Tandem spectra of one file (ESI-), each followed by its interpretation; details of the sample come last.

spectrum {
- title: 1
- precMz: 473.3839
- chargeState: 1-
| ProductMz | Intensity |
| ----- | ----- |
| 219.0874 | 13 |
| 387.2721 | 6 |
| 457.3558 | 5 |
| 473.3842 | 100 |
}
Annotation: Tentative composition C27H53O6-. This scan alone may not settle the call. Estimated probability 0.82. Retention 10.5 min.
Assigned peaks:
  219.0874 = C9H15O6-
  473.3842 = C27H53O6- (precursor)

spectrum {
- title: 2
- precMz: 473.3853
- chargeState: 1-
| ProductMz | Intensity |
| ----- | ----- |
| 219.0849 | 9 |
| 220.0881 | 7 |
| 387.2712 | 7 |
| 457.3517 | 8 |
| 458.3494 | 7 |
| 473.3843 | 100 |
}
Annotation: Tentative composition C27H53O6-. This scan alone may not settle the call. Retention 10.5 min.

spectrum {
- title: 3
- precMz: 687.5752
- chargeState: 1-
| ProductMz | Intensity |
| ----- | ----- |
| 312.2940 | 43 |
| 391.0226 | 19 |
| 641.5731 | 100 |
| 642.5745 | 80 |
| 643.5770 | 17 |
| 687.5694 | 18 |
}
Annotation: Reads as inorganic or metal-containing ion. Estimated probability 0.80. Retention 10.5 min.

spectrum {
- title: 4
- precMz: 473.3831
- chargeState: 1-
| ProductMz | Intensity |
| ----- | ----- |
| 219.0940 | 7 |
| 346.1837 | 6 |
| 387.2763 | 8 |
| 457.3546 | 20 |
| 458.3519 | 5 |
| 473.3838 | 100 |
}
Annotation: Tentative composition C27H53O6-. This scan alone may not settle the call. Estimated probability 0.81. Retention 10.5 min.
Assigned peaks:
  387.2763 = C21H39O6- (C6H14 lost)
  457.3546 = C26H49O6- (CH4 lost)
  473.3838 = C27H53O6- (precursor)

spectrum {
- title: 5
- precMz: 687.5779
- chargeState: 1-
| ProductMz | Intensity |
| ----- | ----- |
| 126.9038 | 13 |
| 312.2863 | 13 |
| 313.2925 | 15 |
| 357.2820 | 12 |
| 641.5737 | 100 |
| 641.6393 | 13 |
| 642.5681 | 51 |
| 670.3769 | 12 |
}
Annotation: Tentative composition C40H79O8-. This scan alone may not settle the call. Retention 10.6 min.

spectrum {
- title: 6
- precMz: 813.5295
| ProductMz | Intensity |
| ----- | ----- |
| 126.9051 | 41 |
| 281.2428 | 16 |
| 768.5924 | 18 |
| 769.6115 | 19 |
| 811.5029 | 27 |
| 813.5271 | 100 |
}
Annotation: Tentative composition C44H78O11P-. Retention 10.6 min.

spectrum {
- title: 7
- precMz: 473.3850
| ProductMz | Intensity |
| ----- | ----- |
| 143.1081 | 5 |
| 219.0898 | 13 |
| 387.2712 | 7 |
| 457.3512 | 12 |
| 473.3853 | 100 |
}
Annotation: Tentative composition C27H53O6-. This scan alone may not settle the call. Retention 10.6 min.

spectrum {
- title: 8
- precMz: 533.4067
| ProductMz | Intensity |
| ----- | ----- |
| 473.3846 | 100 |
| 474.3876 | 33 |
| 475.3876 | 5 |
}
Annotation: Tentative composition C29H57O8-. This ion alone may not settle the call. Estimated probability 0.69. Retention 10.6 min.
Assigned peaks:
  473.3846 = C27H53O6- (C2H4O2 lost)

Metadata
Instrument: Bruker timsTOF
This injection: run type: blank
Title: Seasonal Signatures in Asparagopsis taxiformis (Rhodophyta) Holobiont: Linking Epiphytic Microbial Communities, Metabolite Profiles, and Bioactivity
